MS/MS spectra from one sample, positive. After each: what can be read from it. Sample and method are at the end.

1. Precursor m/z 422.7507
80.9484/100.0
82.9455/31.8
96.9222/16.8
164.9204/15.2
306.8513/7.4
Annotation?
Reads as inorganic or metal-containing ion. Confidence 0.80. Observed at 0.7 min.

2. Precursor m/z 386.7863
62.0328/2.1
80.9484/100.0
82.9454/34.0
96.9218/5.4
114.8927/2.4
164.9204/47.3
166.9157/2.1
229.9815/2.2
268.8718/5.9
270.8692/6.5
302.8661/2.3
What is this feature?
Reads as inorganic or metal-containing ion. Confidence 0.80. Observed at 0.7 min.

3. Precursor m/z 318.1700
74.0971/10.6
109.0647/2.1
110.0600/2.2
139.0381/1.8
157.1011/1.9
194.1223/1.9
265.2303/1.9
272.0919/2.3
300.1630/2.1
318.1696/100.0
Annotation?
Tentative composition C18H24NO4+. Confidence 0.87. Observed at 1.8 min.
Peaks: 74.0971 = C4H12N+ | 109.0647 = C7H9O+ | 110.0600 = C6H8NO+ | 157.1011 = C12H13+ | 318.1696 = C18H24NO4+ (precursor)

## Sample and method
Source given for the study: environmental samples
Mass spectrometer: Q Exactive
Sample: setting: CTD cast seawater; method: LC-MS/MS positive mode, Q Exactive; material: seawater dissolved organic matter (PPL extract)
Title: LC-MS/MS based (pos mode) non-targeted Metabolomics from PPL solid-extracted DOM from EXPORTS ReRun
